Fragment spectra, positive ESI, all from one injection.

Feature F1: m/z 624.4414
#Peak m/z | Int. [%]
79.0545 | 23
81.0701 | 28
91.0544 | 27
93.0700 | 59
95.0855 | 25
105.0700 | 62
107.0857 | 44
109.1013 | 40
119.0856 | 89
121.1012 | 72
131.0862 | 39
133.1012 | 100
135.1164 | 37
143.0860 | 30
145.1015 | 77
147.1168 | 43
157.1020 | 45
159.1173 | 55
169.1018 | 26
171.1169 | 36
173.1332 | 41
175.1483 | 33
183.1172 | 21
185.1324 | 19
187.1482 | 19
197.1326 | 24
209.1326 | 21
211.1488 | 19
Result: Ion formula probably C42H58NO3+. (p = 0.53). Elutes at 6.0 min.
Fragment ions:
- 79.0545 C6H7+
- 81.0701 C6H9+
- 91.0544 C7H7+
- 93.0700 C7H9+
- 95.0855 C7H11+
- 105.0700 C8H9+
- 107.0857 C8H11+
- 109.1013 C8H13+
- 119.0856 C9H11+
- 121.1012 C9H13+
- 131.0862 C10H11+
- 133.1012 C10H13+
- 135.1164 C10H15+
- 143.0860 C11H11+
- 145.1015 C11H13+
- 147.1168 C11H15+
- 157.1020 C12H13+
- 159.1173 C12H15+
- 169.1018 C13H13+
- 171.1169 C13H15+
- 173.1332 C13H17+
- 175.1483 C13H19+
- 183.1172 C14H15+
- 185.1324 C14H17+
- 187.1482 C14H19+
- 197.1326 C15H17+
- 209.1326 C16H17+
- 211.1488 C16H19+

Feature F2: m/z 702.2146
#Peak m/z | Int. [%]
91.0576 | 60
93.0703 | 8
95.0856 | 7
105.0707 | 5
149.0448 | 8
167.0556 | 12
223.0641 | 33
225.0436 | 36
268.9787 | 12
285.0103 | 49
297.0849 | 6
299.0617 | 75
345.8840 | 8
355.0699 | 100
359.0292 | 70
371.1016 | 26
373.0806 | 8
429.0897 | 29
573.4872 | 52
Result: Likely siloxane background ion. (p = 0.95). Elutes at 6.0 min.

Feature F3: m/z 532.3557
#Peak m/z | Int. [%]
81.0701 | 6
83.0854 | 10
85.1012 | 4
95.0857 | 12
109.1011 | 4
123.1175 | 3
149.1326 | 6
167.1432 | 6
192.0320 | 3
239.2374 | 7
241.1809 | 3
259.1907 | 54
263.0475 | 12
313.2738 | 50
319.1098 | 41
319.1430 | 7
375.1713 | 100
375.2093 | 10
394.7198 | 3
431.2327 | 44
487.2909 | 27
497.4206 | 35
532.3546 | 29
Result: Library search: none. Formula: undetermined. Low-mass fragments fit 167.1432 C11H19O+, 149.1326 C11H17+, 95.0857 C7H11+, 83.0854 C6H11+, 81.0701 C6H9+. Elutes at 6.0 min.

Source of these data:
Organism or sample type: Cucumis melo
Acquired on: Q Exactive
Treatment: Pseudomonas 1606
Material: leaf 3
Title: bacterized plants
MassIVE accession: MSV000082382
